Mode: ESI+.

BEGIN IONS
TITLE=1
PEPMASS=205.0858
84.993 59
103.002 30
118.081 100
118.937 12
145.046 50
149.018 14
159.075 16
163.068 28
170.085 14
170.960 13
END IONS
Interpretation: Tentative composition C12H13O3+. The call may need more than this one scan. Much of the strong signal is not assigned to this ion. Elutes at 0.1 min.

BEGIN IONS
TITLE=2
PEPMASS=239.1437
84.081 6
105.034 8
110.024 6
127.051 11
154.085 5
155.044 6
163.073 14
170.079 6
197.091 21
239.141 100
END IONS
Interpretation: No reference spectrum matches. No confident formula. Elutes at 0.1 min.

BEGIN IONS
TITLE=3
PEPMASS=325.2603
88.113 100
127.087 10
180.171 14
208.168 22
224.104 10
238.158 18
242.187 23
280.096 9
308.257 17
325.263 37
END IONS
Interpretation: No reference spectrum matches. No confident formula. Low-mass fragments fit 88.113 C5H14N+. Elutes at 0.1 min.

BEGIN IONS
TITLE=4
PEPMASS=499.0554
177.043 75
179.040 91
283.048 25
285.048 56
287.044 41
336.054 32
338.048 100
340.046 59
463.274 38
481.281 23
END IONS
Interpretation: Likely inorganic or metal-containing ion. This scan alone may not settle the call. Elutes at 0.3 min.

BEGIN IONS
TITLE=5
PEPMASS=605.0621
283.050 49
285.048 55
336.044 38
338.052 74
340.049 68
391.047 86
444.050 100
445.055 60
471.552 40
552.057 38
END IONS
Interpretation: Likely inorganic or metal-containing ion. This scan alone may not settle the call. Elutes at 0.3 min.

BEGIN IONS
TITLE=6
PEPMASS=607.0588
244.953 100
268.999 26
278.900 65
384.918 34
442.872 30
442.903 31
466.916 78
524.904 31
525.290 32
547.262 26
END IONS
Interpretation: Likely inorganic or metal-containing ion. Elutes at 0.3 min.

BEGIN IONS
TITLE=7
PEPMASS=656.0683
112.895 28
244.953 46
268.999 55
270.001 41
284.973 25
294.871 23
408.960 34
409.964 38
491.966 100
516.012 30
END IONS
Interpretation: Likely inorganic or metal-containing ion. Elutes at 0.3 min.

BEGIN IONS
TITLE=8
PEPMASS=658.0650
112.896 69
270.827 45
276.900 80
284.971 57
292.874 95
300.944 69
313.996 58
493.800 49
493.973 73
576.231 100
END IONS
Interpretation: Likely inorganic or metal-containing ion. Elutes at 0.3 min.

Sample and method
Species: Rattus norvegicus
Time: 106 week of age
Sex: Female
Treatment: 8 weeks exercise training
Strain: low responder to training (LRT)
Material: plasma
Method: RP LC-QTOF
Study: Metabolomics Workbench ST000759 - GNPS - Age and exercise effect on metabolomics in rats
Keywords: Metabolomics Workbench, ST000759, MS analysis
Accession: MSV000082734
